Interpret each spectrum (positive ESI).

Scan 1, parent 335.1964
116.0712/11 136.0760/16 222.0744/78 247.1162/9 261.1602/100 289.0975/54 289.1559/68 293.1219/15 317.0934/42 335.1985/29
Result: C18H27N2O4+; most likely C18H26N2O4 as [M+H]+. No structure assigned. (p = 0.81). tR 536 s.
Fragment ions: 116.0712 = C5H10NO2+ | 136.0760 = C8H10NO+ (C10H17NO3 lost) | 261.1602 = C15H21N2O2+ (C3H6O2 lost) | 289.1559 = C16H21N2O3+ (C2H6O lost) | 335.1985 = precursor

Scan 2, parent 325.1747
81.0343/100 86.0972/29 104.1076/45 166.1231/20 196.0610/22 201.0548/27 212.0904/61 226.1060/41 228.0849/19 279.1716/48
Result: Mass differences fit CH2O2 to 279.1716. By mass alone: 166.1231 C10H16NO+, 104.1076 C5H14NO+, 86.0972 C5H12N+, 81.0343 C5H5O+. Possible markers: 104.1076 (choline), 86.0972 (leucine or isoleucine immonium). No formula scored well. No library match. tR 537 s.

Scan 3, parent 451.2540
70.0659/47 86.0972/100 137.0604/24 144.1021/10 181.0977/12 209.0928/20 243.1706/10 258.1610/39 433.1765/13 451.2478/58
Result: By mass alone: 144.1021 C7H14NO2+, 137.0604 C8H9O2+, 86.0972 C5H12N+, 70.0659 C4H8N+. Possible markers: 86.0972 (leucine or isoleucine immonium), 70.0659 (proline immonium). No formula scored well. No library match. tR 536 s.

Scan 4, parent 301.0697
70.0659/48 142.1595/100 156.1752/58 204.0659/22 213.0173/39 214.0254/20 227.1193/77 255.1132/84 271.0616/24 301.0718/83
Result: Mass differences fit CH2O to 271.0616. By mass alone: 70.0659 C4H8N+. Possible markers: 70.0659 (proline immonium). No formula scored well. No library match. tR 535 s.

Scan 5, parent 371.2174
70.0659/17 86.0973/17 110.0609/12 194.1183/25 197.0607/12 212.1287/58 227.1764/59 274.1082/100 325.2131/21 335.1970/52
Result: Tentative composition C18H31N2O6+. This ion alone may not settle the call. (p = 0.79). tR 537 s.
Fragment ions: 70.0659 = C4H8N+ | 86.0973 = C5H12N+ | 110.0609 = C6H8NO+ | 194.1183 = C11H16NO2+ (C7H15NO4 lost) | 197.0607 = C13H9O2+ (C5H22N2O4 lost) | 212.1287 = C11H18NO3+ (C7H13NO3 lost) | 227.1764 = C12H23N2O2+ (C6H8O4 lost) | 325.2131 = C17H29N2O4+ (CH2O2 lost) | 335.1970 = C18H27N2O4+ (2 H2O lost)

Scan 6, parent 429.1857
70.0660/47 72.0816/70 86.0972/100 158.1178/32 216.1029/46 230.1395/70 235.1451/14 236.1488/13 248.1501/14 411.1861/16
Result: By mass alone: 158.1178 C8H16NO2+, 86.0972 C5H12N+. Possible markers: 86.0972 (leucine or isoleucine immonium). No formula scored well. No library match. tR 536 s.

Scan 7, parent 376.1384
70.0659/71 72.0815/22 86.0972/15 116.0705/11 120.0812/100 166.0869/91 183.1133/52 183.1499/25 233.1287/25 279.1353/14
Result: C19H22NO7+; most likely C19H21NO7 as [M+H]+. No structure assigned. (p = 0.81). tR 537 s.
Fragment ions: 70.0659 = C4H8N+ | 72.0815 = C4H10N+ | 86.0972 = C5H12N+ | 116.0705 = C5H10NO2+ | 120.0812 = C8H10N+ | 166.0869 = C9H12NO2+

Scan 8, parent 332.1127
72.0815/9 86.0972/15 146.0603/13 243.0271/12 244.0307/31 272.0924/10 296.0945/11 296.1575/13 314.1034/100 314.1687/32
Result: C17H18NO6+; most likely C17H17NO6 as [M+H]+. No structure assigned. (p = 0.84). tR 538 s.
Fragment ions: 72.0815 = C4H10N+ | 86.0972 = C5H12N+ | 146.0603 = C9H8NO+ (C8H10O5 lost) | 272.0924 = C15H14NO4+ (C2H4O2 lost) | 314.1034 = C17H16NO5+ (H2O lost)

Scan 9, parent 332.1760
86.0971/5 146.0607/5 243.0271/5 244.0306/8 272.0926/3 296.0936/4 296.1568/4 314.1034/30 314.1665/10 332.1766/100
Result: Mass differences fit H2O to 314.1665, 2 H2O to 296.1568. By mass alone: 86.0971 C5H12N+. Possible markers: 86.0971 (leucine or isoleucine immonium). No formula scored well. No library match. tR 538 s.

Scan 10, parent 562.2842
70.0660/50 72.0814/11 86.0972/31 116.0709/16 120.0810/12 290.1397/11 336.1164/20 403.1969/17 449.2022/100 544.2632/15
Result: By mass alone: 120.0810 C8H10N+, 116.0709 C5H10NO2+, 86.0972 C5H12N+, 72.0814 C4H10N+. Possible markers: 86.0972 (leucine or isoleucine immonium). No formula scored well. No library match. tR 538 s.

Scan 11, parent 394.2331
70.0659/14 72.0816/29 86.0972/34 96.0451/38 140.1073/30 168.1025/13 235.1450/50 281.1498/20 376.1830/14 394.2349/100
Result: C20H32N3O5+; most likely C20H31N3O5 as [M+H]+. No structure assigned. (p = 0.81). tR 536 s.
Fragment ions: 70.0659 = C4H8N+ | 72.0816 = C4H10N+ | 86.0972 = C5H12N+ | 96.0451 = C5H6NO+ | 140.1073 = C8H14NO+ | 168.1025 = C9H14NO2+ | 235.1450 = C13H19N2O2+ (C7H13NO3 lost) | 281.1498 = C14H21N2O4+ (C6H11NO lost) | 394.2349 = precursor

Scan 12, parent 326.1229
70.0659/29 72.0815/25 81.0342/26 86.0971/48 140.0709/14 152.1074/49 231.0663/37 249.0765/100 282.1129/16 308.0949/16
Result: Candidate ion formulas, none certain: C15H20NO7+ (62% of fragment height). Under C15H20NO7+: fragments: 249.0765 C13H13O5+, 231.0663 C13H11O4+, 152.1074 C9H14NO+, 81.0342 C5H5O+. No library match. tR 538 s.

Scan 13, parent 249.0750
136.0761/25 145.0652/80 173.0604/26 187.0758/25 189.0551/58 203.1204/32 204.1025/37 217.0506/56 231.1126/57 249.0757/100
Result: Mass differences fit CH4O to 217.0506, C2H4O2 to 189.0551. No formula scored well. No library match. tR 535 s.

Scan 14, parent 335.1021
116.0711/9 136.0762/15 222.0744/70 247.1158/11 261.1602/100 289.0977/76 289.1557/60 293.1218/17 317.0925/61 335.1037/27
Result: Tentative composition C19H15N2O4+. This scan alone may not settle the call. tR 537 s.

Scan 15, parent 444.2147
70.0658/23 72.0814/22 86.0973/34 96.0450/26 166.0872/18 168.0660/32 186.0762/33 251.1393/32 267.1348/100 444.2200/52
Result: By mass alone: 168.0660 C8H10NO3+, 166.0872 C9H12NO2+, 96.0450 C5H6NO+, 86.0973 C5H12N+, 72.0814 C4H10N+, 70.0658 C4H8N+. Possible markers: 86.0973 (leucine or isoleucine immonium), 70.0658 (proline immonium). No formula scored well. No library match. tR 538 s.

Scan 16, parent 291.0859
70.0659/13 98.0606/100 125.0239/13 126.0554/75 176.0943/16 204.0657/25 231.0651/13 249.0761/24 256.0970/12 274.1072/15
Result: Mass differences fit C2H2O to 249.0761, C2H4O2 to 231.0651. By mass alone: 126.0554 C6H8NO2+, 125.0239 C6H5O3+, 98.0606 C5H8NO+, 70.0659 C4H8N+. No formula scored well. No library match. tR 538 s.

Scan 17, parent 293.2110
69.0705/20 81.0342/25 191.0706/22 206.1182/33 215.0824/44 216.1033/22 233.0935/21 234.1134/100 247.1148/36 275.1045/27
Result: By mass alone: 81.0342 C5H5O+, 69.0705 C5H9+. No formula scored well. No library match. tR 535 s.

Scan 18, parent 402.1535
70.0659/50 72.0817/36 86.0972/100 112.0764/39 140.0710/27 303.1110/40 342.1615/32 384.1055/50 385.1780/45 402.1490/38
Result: By mass alone: 140.0710 C7H10NO2+, 112.0764 C6H10NO+, 86.0972 C5H12N+, 70.0659 C4H8N+. Possible markers: 86.0972 (leucine or isoleucine immonium), 70.0659 (proline immonium). No formula scored well. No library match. tR 537 s.

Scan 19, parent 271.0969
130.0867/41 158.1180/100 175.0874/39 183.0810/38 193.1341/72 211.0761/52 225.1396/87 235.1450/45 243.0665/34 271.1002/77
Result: Mass differences fit C2H4 to 243.0665, C2H4O2 to 211.0761. By mass alone: 130.0867 C6H12NO2+. No formula scored well. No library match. tR 535 s.

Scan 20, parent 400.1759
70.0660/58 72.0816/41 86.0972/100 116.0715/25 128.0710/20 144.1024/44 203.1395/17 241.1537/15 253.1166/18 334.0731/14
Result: By mass alone: 144.1024 C7H14NO2+, 128.0710 C6H10NO2+, 116.0715 C5H10NO2+, 86.0972 C5H12N+, 72.0816 C4H10N+. Possible markers: 86.0972 (leucine or isoleucine immonium). No formula scored well. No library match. tR 535 s.

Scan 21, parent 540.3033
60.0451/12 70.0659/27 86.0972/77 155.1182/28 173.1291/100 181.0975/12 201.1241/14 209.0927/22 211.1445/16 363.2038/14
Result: C25H42N5O8+; most likely C25H41N5O8 as [M+H]+. No structure assigned. (p = 0.86). tR 537 s.
Fragment ions: 60.0451 = C2H6NO+ | 70.0659 = C4H8N+ | 86.0972 = C5H12N+ | 155.1182 = C8H15N2O+ | 173.1291 = C8H17N2O2+ | 181.0975 = C9H13N2O2+ | 201.1241 = C9H17N2O3+ | 209.0927 = C10H13N2O3+ | 211.1445 = C11H19N2O2+

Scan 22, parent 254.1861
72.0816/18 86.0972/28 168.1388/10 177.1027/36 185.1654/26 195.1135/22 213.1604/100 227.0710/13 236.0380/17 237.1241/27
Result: Tentative composition C13H24N3O2+. (p = 0.55). tR 536 s.
Fragment ions: 72.0816 = C4H10N+ (C9H14N2O2 lost) | 86.0972 = C5H12N+ (C8H12N2O2 lost) | 168.1388 = C10H18NO+ (C3H6N2O lost) | 177.1027 = C10H13N2O+ (C3H11NO lost) | 185.1654 = C10H21N2O+ (C3H3NO lost) | 195.1135 = C10H15N2O2+ (C3H9N lost) | 213.1604 = C11H21N2O2+ (C2H3N lost)

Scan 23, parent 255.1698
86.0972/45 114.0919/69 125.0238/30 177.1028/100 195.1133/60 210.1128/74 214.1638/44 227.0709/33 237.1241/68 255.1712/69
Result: Tentative composition C13H23N2O3+. The call may need more than this one scan. (p = 0.70). tR 537 s.
Fragment ions: 86.0972 = C5H12N+ (C8H11NO3 lost) | 114.0919 = C6H12NO+ (C7H11NO2 lost) | 125.0238 = C6H5O3+ (C7H18N2 lost) | 177.1028 = C10H13N2O+ (C3H10O2 lost) | 195.1133 = C10H15N2O2+ (C3H8O lost) | 210.1128 = C11H16NO3+ (C2H7N lost) | 255.1712 = precursor

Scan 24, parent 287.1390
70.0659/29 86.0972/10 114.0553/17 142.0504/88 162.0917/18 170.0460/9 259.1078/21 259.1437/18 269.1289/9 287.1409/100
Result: C16H19N2O3+; most likely C16H18N2O3 as [M+H]+. No structure assigned. (p = 0.85). tR 535 s.
Fragment ions: 70.0659 = C4H8N+ | 86.0972 = C5H12N+ | 114.0553 = C5H8NO2+ (C11H11NO lost) | 142.0504 = C6H8NO3+ (C10H11N lost) | 162.0917 = C10H12NO+ (C6H7NO2 lost) | 259.1078 = C14H15N2O3+ (C2H4 lost) | 269.1289 = C16H17N2O2+ (H2O lost) | 287.1409 = precursor

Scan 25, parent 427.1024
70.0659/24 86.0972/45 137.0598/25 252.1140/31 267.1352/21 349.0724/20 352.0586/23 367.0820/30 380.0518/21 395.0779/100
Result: Mass differences fit CH4O to 395.0779, C2H4O2 to 367.0820. By mass alone: 86.0972 C5H12N+, 70.0659 C4H8N+. Possible markers: 86.0972 (leucine or isoleucine immonium), 70.0659 (proline immonium). No formula scored well. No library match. tR 535 s.

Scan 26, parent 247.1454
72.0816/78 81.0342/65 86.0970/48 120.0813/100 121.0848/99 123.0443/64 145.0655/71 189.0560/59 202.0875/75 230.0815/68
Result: Mass differences fit C2H7N to 202.0875. By mass alone: 123.0443 C7H7O2+, 120.0813 C8H10N+, 86.0970 C5H12N+, 81.0342 C5H5O+, 72.0816 C4H10N+. Possible markers: 120.0813 (phenylalanine immonium), 86.0970 (leucine or isoleucine immonium). No formula scored well. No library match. tR 536 s.

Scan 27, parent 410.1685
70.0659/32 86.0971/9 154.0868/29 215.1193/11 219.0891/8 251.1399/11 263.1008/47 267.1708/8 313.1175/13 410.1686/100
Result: By mass alone: 154.0868 C8H12NO2+, 86.0971 C5H12N+, 70.0659 C4H8N+. Possible markers: 86.0971 (leucine or isoleucine immonium), 70.0659 (proline immonium). No formula scored well. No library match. tR 537 s.

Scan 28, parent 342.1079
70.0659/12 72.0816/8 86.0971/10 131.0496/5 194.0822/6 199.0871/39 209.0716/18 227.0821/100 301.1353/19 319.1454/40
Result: By mass alone: 86.0971 C5H12N+, 72.0816 C4H10N+, 70.0659 C4H8N+. No formula scored well. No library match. tR 537 s.

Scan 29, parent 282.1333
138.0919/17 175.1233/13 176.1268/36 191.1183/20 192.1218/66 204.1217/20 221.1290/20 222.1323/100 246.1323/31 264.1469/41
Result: Composition C14H20NO5+; not identified further. This scan alone may not settle the call. tR 537 s.

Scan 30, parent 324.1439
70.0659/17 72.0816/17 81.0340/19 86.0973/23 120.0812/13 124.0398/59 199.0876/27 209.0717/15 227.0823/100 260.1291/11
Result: Tentative composition C16H22NO6+. This ion alone may not settle the call. (p = 0.61). tR 536 s.
Fragment ions: 70.0659 = C4H8N+ | 72.0816 = C4H10N+ | 81.0340 = C5H5O+ | 86.0973 = C5H12N+ | 120.0812 = C8H10N+ | 124.0398 = C6H6NO2+ | 260.1291 = C15H18NO3+ (CH2O2 + H2O lost)

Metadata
Source given for the study: cereal vinegar sediment (food)
MS platform: Q Exactive HF-X
Sample metadata: method: positive mode, HSS T3, Q Exactive HF-X; extract: 80% methanol; material: cereal vinegar sediment
Data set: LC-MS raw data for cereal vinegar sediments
Keywords: cereal vinegar sediment, LC-MS
